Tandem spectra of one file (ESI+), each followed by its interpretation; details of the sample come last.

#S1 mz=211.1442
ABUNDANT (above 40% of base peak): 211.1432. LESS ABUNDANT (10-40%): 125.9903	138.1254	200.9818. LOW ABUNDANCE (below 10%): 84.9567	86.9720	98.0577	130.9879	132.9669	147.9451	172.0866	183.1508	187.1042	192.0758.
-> The ion is C11H19N2O2+. A better scan would help confirm this. Eluted at 222 s.

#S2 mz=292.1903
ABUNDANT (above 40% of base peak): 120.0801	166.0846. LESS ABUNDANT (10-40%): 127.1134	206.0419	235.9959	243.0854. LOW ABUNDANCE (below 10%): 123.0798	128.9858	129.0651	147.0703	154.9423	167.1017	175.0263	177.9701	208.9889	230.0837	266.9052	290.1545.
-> Likely Phe-C8:0, CCCCCCCC(=O)NC(Cc1ccccc1)C(=O)O or a close isomer (C17H25NO3, [M+H]+). Eluted at 227 s.

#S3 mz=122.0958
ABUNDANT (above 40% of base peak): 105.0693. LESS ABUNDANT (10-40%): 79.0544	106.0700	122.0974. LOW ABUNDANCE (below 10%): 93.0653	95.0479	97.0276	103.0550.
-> Best ion formula, uncertain: C8H12N+. A better scan would help confirm this. Estimated probability 0.80. Eluted at 227 s.
Peaks: 79.0544 C6H7+ loss of C2H5N; 105.0693 C8H9+ loss of NH3; 122.0974 precursor

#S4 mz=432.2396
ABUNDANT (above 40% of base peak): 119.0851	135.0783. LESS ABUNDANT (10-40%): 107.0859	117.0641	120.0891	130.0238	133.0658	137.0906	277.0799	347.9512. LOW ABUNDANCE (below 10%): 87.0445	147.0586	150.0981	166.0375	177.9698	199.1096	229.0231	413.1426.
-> Best ion formula, uncertain: C24H34NO6+. Estimated probability 0.82. Eluted at 235 s.
Peaks: 87.0445 C4H7O2+; 107.0859 C8H11+; 119.0851 C9H11+; 133.0658 C9H9O+

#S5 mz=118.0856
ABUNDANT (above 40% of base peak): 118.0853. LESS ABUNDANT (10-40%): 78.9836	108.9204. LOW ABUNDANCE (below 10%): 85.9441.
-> Best ion formula, uncertain: C5H12NO2+. Eluted at 253 s.

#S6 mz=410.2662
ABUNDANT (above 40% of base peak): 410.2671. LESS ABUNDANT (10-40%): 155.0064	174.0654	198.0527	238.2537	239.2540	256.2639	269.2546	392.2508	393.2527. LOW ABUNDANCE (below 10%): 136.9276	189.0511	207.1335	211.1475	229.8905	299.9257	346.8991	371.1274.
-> Best ion formula, uncertain: C19H41NO6P+. Eluted at 255 s.

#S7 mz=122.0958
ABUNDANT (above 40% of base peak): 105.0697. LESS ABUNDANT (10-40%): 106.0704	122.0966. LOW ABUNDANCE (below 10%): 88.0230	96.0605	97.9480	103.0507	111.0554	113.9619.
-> The ion is C8H12N+. Class: Benzene and substituted derivatives. A better scan would help confirm this. Estimated probability 0.98. Eluted at 259 s.
Peaks: 105.0697 C8H9+ loss of NH3; 122.0966 precursor

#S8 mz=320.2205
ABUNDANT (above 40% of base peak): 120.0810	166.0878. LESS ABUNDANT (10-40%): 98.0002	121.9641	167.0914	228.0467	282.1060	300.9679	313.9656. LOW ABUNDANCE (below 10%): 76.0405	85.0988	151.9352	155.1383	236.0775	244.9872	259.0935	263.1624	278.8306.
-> The ion is C19H30NO3+. Eluted at 268 s.

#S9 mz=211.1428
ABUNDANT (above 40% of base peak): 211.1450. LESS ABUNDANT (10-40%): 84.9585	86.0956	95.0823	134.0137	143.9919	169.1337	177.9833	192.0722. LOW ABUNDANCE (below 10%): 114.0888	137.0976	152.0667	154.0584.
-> The ion is C11H19N2O2+. A better scan would help confirm this. Eluted at 289 s.

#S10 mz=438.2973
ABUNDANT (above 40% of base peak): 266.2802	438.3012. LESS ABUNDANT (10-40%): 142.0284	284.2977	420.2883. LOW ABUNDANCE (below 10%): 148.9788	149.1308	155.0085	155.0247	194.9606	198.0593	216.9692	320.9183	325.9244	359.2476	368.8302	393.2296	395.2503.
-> Neutral losses: H2O to 420.2883. No formula scored well. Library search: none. Eluted at 294 s.

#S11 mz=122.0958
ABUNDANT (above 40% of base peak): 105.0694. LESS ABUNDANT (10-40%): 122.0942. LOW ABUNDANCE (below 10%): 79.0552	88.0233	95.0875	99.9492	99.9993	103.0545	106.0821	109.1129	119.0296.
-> The ion is C8H12N+. A better scan would help confirm this. Estimated probability 0.96. Eluted at 311 s.
Peaks: 105.0694 C8H9+ loss of NH3

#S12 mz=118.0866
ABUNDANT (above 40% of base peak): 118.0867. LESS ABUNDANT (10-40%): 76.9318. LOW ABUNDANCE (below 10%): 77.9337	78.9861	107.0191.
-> Best ion formula, uncertain: C5H12NO2+. Eluted at 337 s.

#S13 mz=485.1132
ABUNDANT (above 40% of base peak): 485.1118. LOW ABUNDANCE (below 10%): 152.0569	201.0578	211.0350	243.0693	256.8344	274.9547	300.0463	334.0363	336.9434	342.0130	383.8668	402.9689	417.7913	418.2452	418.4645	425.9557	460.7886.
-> Best ion formula, uncertain: C23H21F3N2NaO3S+. This ion alone may not settle the call. Eluted at 354 s.

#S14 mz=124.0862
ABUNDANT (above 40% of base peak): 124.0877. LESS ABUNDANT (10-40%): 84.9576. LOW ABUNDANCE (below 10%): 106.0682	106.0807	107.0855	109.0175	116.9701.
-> The ion is C6H10N3+. A better scan would help confirm this. Eluted at 358 s.

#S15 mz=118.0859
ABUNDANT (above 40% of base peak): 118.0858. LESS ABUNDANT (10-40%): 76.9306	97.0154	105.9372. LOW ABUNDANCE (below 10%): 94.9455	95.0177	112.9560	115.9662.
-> Best ion formula, uncertain: C5H12NO2+. Eluted at 362 s.

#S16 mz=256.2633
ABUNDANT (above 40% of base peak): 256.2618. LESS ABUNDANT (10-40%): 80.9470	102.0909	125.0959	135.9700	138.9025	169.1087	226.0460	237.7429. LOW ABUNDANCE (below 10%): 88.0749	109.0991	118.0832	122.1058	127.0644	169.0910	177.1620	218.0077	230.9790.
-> Best ion formula, uncertain: C16H34NO+. A better scan would help confirm this. Eluted at 366 s.

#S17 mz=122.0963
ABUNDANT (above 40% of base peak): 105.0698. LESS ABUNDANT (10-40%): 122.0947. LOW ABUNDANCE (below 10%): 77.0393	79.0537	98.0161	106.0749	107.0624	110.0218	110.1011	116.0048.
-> The ion is C8H12N+. A better scan would help confirm this. Estimated probability 0.96. Eluted at 367 s.
Peaks: 77.0393 C6H5+ loss of C2H7N; 105.0698 C8H9+ loss of NH3

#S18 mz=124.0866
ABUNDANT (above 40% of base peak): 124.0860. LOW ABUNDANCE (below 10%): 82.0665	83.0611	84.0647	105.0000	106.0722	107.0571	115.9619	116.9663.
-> The ion is C6H10N3+. Eluted at 421 s.

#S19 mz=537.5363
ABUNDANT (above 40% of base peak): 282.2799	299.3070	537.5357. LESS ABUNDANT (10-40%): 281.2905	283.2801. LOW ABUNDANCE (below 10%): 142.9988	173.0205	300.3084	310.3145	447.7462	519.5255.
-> [M+H]+ of C34H68N2O2; a weak lead is N-[2-(hexadecanoylamino)ethyl]hexadecanamide, CCCCCCCCCCCCCCCC(=O)NCCNC(=O)CCCCCCCCCCCCCCC or something close to it. A better scan would help confirm this. Estimated probability 0.63. Eluted at 449 s.
Peaks: 282.2799 C18H36NO+; 299.3070 C18H39N2O+; 537.5357 precursor
Structure candidates for C34H68N2O2 [M+H]+, most likely first: N-[2-(hexadecanoylamino)ethyl]hexadecanamide, CCCCCCCCCCCCCCCC(=O)NCCNC(=O)CCCCCCCCCCCCCCC, p=63%; something else, p=37%

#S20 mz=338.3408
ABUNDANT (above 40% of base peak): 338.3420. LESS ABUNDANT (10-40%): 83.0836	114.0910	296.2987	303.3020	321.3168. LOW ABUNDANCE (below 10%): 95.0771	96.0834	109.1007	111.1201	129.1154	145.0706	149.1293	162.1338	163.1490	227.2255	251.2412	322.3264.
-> Probably FA 22:1 amide, C22H43NO, as [M+H]+. Eluted at 463 s.

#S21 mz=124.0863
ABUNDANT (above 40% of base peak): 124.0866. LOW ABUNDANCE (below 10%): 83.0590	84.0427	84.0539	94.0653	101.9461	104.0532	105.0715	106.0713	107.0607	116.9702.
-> The ion is C6H10N3+. A better scan would help confirm this. Eluted at 491 s.

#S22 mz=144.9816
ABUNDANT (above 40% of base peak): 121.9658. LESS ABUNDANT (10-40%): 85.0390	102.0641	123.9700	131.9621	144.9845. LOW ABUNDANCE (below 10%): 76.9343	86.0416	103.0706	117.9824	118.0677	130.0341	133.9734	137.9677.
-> Best ion formula, uncertain: C2H7ClO3P+. A better scan would help confirm this. Much of the strong signal is not assigned to this ion. Eluted at 500 s.

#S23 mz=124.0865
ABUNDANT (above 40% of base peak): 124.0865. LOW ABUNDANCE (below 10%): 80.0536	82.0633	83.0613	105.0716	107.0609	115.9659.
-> The ion is C6H10N3+. Eluted at 514 s.

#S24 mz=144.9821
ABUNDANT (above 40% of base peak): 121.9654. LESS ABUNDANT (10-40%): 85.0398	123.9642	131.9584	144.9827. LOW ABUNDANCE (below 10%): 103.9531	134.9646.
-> Likely inorganic or metal-containing ion. Estimated probability 0.80. Eluted at 537 s.

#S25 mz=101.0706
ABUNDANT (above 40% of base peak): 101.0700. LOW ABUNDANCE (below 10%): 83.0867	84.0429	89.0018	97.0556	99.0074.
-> Best ion formula, uncertain: C4H9N2O+. A better scan would help confirm this. Eluted at 544 s.

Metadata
Species named by the depositors: Homo sapiens
Mass spectrometer: maXis
Extract: SPE, 100% methanol elution
Setting: anaerobic
Method: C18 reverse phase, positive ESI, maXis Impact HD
Medium: tryptic soy broth
Strain: Fusobacterium periodonticum 1 A 54/D10
Material: culture supernatant
Data set: HMP cultures full set
